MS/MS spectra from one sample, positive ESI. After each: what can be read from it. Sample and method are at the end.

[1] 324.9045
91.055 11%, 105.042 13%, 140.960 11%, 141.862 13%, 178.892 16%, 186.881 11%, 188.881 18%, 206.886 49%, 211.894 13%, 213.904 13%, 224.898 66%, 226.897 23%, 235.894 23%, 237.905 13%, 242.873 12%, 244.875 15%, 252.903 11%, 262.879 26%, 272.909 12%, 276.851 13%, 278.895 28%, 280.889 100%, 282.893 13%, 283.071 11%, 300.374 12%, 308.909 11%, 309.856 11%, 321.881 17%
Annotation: Reads as inorganic or metal-containing ion. It comes off at 625 s.

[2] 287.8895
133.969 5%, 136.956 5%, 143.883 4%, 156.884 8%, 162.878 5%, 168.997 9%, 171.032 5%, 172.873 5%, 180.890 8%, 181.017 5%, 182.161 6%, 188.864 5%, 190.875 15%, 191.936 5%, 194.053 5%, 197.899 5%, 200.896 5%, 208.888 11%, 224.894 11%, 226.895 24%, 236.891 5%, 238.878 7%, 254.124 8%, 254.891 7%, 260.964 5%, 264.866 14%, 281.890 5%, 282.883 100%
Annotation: Tentative composition C7HCl2NNaO4S+. Much of the strong signal is not assigned to this ion. It comes off at 637 s.

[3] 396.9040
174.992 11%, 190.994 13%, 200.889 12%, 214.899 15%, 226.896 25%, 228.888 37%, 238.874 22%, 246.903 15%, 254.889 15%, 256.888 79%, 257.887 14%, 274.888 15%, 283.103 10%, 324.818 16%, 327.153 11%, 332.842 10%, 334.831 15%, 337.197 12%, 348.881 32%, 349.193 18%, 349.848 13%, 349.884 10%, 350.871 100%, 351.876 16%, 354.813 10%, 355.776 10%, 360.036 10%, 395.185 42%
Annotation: Reads as inorganic or metal-containing ion. It comes off at 624 s.

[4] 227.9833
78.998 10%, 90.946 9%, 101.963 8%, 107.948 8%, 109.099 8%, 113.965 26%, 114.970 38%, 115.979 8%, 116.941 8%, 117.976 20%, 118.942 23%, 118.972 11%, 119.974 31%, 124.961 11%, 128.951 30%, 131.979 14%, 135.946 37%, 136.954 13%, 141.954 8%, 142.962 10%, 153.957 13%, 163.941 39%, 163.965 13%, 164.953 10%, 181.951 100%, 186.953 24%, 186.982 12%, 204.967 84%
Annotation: Reads as inorganic or metal-containing ion. It comes off at 635 s.

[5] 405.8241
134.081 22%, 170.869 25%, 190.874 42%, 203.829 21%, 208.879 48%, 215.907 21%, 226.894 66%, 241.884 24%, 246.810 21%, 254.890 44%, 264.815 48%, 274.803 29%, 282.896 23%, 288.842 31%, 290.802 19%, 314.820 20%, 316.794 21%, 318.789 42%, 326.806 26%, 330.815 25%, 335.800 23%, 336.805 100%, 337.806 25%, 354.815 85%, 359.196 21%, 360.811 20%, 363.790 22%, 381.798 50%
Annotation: Reads as inorganic or metal-containing ion. It comes off at 625 s.

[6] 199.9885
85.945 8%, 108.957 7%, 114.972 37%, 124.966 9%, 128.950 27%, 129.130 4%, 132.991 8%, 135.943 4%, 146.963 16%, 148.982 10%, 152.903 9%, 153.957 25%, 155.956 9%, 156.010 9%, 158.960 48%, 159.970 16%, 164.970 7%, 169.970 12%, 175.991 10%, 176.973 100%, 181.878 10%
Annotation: Reads as inorganic or metal-containing ion. It comes off at 636 s.

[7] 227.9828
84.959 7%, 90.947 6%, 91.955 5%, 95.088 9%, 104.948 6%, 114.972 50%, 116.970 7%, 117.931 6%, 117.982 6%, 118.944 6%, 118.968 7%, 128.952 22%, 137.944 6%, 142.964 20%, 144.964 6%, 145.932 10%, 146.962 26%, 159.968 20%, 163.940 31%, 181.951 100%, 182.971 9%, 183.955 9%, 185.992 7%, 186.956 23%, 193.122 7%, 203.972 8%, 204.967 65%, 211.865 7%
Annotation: Reads as inorganic or metal-containing ion. It comes off at 636 s.

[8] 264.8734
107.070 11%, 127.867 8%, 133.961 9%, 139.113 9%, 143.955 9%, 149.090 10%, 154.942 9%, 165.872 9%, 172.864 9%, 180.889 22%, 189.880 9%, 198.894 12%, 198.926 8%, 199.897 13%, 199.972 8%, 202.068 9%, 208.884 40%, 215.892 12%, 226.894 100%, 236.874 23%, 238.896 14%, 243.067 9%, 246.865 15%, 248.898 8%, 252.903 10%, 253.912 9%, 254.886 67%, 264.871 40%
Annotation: Reads as inorganic or metal-containing ion. It comes off at 628 s.

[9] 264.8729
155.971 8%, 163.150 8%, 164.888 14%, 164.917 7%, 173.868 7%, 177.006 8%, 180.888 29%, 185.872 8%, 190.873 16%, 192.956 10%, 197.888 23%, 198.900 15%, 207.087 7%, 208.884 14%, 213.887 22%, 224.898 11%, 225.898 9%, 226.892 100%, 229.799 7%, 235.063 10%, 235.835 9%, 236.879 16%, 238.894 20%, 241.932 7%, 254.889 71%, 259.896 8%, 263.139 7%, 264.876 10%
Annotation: Reads as inorganic or metal-containing ion. It comes off at 622 s.

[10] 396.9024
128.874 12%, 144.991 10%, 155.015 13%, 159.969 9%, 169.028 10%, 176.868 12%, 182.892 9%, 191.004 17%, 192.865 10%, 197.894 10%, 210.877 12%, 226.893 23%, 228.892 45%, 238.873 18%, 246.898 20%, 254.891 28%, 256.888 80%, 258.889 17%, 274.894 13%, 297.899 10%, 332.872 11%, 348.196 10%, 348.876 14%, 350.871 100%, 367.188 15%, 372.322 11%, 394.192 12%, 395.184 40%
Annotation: Reads as inorganic or metal-containing ion. It comes off at 625 s.

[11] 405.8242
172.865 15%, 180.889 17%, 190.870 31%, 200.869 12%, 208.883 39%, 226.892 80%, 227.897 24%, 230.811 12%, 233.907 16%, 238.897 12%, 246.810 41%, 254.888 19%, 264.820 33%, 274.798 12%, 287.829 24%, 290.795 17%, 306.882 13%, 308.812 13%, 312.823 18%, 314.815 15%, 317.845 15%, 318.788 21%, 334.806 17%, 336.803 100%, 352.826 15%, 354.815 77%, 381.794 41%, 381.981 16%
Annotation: Reads as inorganic or metal-containing ion. It comes off at 625 s.

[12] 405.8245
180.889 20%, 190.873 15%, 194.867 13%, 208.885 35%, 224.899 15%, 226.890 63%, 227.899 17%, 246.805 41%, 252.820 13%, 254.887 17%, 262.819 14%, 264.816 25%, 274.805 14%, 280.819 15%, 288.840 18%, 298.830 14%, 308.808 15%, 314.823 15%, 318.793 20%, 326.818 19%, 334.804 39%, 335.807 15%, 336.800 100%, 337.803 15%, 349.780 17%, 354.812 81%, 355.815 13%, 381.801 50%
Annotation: Reads as inorganic or metal-containing ion. It comes off at 623 s.

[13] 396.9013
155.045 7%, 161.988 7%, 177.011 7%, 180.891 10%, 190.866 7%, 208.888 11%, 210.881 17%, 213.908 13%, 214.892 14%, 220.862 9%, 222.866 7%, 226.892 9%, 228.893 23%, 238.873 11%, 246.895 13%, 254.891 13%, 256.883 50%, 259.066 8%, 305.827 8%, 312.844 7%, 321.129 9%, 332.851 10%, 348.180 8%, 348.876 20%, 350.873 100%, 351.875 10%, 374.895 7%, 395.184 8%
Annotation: Reads as inorganic or metal-containing ion. It comes off at 623 s.

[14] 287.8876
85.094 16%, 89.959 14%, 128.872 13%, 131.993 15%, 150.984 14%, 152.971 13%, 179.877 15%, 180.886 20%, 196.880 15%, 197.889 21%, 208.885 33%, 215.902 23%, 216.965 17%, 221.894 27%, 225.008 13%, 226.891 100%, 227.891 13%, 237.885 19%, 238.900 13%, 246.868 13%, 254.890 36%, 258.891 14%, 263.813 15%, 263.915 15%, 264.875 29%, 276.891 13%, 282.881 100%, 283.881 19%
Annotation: Reads as inorganic or metal-containing ion. It comes off at 638 s.

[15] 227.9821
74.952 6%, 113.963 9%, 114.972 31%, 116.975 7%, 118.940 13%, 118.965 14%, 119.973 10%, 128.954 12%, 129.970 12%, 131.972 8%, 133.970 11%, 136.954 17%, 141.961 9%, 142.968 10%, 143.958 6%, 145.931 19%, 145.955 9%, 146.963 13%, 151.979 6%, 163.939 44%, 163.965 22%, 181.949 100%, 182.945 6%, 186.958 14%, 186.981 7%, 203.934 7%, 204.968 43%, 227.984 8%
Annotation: Reads as inorganic or metal-containing ion. It comes off at 633 s.

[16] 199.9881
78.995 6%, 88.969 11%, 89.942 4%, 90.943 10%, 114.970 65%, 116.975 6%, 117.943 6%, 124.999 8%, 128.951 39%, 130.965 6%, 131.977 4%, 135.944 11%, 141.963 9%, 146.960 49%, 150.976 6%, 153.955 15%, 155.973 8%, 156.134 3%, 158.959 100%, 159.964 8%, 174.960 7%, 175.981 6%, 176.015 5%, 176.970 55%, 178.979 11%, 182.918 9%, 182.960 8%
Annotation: Reads as inorganic or metal-containing ion. It comes off at 637 s.

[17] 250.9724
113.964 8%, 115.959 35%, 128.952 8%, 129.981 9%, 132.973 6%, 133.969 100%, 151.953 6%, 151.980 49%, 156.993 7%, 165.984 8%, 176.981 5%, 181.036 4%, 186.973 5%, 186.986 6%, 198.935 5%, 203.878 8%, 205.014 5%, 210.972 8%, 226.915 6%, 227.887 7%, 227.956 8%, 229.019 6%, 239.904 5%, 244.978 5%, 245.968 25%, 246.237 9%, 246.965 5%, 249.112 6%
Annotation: Reads as inorganic or metal-containing ion. It comes off at 638 s.

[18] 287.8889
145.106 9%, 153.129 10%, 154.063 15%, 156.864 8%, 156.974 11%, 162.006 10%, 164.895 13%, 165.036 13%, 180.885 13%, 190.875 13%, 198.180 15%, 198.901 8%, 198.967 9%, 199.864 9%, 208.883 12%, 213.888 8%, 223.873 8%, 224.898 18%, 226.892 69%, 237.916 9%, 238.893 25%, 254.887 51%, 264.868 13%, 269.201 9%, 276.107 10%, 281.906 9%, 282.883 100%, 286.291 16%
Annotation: Reads as inorganic or metal-containing ion. It comes off at 635 s.

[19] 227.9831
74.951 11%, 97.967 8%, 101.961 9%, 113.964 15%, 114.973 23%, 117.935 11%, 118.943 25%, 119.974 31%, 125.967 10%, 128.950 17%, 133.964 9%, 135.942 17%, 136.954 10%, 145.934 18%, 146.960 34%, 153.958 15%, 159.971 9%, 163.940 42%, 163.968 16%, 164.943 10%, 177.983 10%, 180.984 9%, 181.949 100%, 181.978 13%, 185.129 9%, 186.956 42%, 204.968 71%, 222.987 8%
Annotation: Reads as inorganic or metal-containing ion. It comes off at 634 s.

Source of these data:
Species: Homo sapiens
MS platform: maXis
Material: feces (swab extract)
Method: RP C18 LC-MS/MS positive, maXis qTOF
Extract: 90% ethanol
Dataset: AMG 500 antibiotics 09222016
